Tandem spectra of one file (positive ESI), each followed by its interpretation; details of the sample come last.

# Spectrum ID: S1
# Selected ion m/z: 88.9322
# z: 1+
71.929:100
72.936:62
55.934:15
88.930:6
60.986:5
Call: Likely inorganic or metal-containing ion. (p = 0.80). RT = 23.1 min

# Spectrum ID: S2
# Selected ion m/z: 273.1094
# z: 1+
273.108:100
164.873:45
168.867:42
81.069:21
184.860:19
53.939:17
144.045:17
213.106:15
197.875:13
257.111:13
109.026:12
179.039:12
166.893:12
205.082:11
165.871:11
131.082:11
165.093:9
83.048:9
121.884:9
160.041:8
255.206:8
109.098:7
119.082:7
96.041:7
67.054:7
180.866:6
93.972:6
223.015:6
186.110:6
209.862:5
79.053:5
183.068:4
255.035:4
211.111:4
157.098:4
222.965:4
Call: The ion is C14H18NaO4+. This ion alone may not settle the call. Much of the strong signal is not assigned to this ion. RT = 23.1 min

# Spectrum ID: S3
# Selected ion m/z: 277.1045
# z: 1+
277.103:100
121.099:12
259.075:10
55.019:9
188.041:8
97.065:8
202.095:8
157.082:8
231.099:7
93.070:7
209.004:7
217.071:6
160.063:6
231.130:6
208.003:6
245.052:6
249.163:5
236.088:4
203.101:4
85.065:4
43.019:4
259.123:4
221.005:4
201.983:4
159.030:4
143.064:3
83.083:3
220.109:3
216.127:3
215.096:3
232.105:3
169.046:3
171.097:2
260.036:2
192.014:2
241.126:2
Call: Best ion formula, uncertain: C13H18NaO5+. RT = 23.6 min

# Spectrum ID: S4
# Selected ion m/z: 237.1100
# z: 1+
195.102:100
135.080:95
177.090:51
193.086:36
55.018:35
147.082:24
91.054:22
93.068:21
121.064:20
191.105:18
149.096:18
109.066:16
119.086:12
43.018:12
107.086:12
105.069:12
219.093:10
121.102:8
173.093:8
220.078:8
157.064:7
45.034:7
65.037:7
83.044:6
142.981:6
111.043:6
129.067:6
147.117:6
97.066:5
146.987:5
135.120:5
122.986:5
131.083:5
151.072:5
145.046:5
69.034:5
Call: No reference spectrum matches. Formula candidates: C11H18NaO4+ 0.11. By mass alone: 149.096 C10H13O+, 107.086 C8H11+, 105.069 C8H9+, 91.054 C7H7+, 55.018 C3H3O+, 45.034 C2H5O+, 43.018 C2H3O+. Often a marker: 91.054 (benzyl or tropylium); isomers are possible. RT = 23.7 min

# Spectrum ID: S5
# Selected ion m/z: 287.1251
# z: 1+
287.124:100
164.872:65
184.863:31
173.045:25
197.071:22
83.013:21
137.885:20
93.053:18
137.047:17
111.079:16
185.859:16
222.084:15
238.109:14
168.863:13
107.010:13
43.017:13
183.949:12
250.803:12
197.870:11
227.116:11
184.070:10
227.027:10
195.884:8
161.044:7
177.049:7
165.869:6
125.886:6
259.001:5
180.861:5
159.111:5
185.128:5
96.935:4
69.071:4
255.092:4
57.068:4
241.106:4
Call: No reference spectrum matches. Formula: undetermined. By mass alone: 83.013 C4H3O2+, 43.017 C2H3O+. RT = 23.7 min

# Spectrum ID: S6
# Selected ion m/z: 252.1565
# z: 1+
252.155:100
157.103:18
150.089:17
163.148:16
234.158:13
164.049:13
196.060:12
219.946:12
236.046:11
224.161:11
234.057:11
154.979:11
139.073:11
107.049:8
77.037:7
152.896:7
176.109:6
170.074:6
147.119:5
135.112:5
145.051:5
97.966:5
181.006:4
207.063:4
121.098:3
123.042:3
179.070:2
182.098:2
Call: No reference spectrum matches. Formula: undetermined. Losses from the precursor: CO to 224.161. By mass alone: 135.112 C5H15N2O2+. RT = 23.8 min

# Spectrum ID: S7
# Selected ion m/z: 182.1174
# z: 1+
80.050:100 (C5H6N+)
94.065:32 (C6H8N+ loss of C4H8O2)
136.111:19 (C9H14N+ loss of CH2O2)
43.055:10 (C3H7+)
68.050:9 (C4H6N+)
126.054:8 (C6H8NO2+ loss of C4H8)
69.070:6 (C5H9+)
41.039:5 (C3H5+)
Call: Tentatively 4-methyl-2-(1h-pyrrol-1-yl)pentanoic acid, CC(C)CC(C(=O)O)n1cccc1 (C10H15NO2, [M+H]+). (p = 0.70). RT = 23.8 min.
Structure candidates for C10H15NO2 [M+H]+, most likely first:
- 4-methyl-2-(1h-pyrrol-1-yl)pentanoic acid, CC(C)CC(C(=O)O)n1cccc1 70%
- 3-methyl-2-(pyrrol-1-ylmethyl)butanoic acid, CC(C)C(Cn1cccc1)C(=O)O 3%
- other 27%

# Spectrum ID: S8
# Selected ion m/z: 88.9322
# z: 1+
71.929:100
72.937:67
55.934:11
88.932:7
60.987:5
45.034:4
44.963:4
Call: Likely inorganic or metal-containing ion. (p = 0.80). RT = 23.9 min

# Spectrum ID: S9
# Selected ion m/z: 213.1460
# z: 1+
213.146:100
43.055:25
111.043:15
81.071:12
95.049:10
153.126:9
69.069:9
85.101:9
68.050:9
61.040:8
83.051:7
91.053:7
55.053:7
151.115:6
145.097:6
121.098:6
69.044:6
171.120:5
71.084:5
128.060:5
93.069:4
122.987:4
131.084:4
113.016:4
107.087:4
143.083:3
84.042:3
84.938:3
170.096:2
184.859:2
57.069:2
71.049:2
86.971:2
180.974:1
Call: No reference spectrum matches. Formula: undetermined. By mass alone: 93.069 C7H9+, 85.101 C6H13+, 43.055 C3H7+. RT = 23.9 min

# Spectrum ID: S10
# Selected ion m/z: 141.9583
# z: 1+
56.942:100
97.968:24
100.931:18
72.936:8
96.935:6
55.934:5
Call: Likely inorganic or metal-containing ion. (p = 0.80). RT = 24.1 min

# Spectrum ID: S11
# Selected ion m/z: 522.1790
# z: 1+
346.146:100 (C19H24NO3S+)
261.056:21
112.075:18 (C6H10NO+)
522.179:13 (C25H32NO9S+ (precursor))
86.096:12 (C5H12N+)
347.147:11
219.044:8
84.081:6 (C5H10N+)
388.158:5
Call: Best ion formula, uncertain: C25H32NO9S+. (p = 0.71). RT = 24.2 min

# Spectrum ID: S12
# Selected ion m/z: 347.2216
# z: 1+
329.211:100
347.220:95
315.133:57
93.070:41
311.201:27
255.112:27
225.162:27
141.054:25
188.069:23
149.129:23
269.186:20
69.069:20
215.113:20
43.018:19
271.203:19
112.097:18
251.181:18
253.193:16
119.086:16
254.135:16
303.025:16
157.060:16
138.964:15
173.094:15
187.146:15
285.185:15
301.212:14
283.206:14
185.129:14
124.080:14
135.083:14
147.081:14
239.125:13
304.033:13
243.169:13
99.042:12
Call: The ion is C21H31O4+. RT = 24.4 min

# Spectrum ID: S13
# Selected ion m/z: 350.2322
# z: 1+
85.028:100 (C4H5O2+)
161.132:49 (C12H17+)
350.231:41 (C20H32NO4+ (precursor))
60.081:15 (C3H10N+)
291.156:12
144.099:6
219.169:5
86.096:5 (C5H12N+)
Call: C20H32NO4+; most likely C20H31NO4 as [M+H]+. No structure assigned. Likely class: Fatty Acyls. (p = 0.74). RT = 24.4 min.
Structure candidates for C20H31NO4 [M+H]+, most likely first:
- CC(C)Cc1ccc(C(C)C(=O)OC(CC(=O)[O-])C[N+](C)(C)C)cc1 (in silico) 15%
- other 85%

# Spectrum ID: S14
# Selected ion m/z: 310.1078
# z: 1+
292.096:100 (C18H14NO3+ loss of H2O)
119.049:63 (C8H7O+)
250.085:46 (C16H12NO2+ loss of C2H4O2)
310.106:38 (C18H16NO4+ (precursor))
103.054:17 (C8H7+)
222.091:13 (C15H12NO+ loss of C3H4O3)
141.015:6
Call: Tentatively O=C(O)CCc1nc(-c2ccc(O)cc2)c(-c2ccccc2)o1 or a related isomer (C18H15NO4, [M+H]+). (p = 0.52). RT = 24.4 min.
Structure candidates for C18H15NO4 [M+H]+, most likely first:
- O=C(O)CCc1nc(-c2ccc(O)cc2)c(-c2ccccc2)o1 33%
- O=C(O)CCc1nc(-c2ccccc2)c(-c2ccc(O)cc2)o1 11%
- other 56%

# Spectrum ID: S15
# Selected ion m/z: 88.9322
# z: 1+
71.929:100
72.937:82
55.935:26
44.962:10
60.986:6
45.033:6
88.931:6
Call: Likely inorganic or metal-containing ion. (p = 0.80). RT = 24.5 min

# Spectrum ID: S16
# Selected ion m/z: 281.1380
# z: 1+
179.069:100
203.105:64 (C13H15O2+ loss of C2H6O3)
221.116:51 (C13H17O3+ loss of C2H4O2)
207.101:51 (C12H15O3+ loss of C3H6O2)
115.038:37 (C5H7O3+)
165.055:28 (C9H9O3+)
55.018:18 (C3H3O+)
87.044:16 (C4H7O2+)
231.102:16 (C14H15O3+ loss of CH6O2)
189.091:14 (C12H13O2+ loss of C3H8O3)
133.100:13
149.097:12
193.049:10 (C10H9O4+ loss of C5H12O)
235.130:9
41.039:8 (C3H5+)
147.041:8
225.073:8
109.074:8
119.049:8 (C8H7O+)
43.018:7 (C2H3O+)
171.080:7 (C12H11O+)
153.050:7
163.110:7
55.055:7 (C4H7+)
121.062:6
157.100:6 (C12H13+)
177.054:6 (C10H9O3+)
161.096:6 (C11H13O+)
107.083:6
91.053:6
263.117:5
165.089:5
97.098:5
160.109:5
117.069:5 (C9H9+)
185.130:5
Call: The ion is C15H21O5+. (p = 0.99). RT = 24.7 min

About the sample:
Source: Homo sapiens
Acquired on: 6545 Q-TOF LC/MS
Dataset: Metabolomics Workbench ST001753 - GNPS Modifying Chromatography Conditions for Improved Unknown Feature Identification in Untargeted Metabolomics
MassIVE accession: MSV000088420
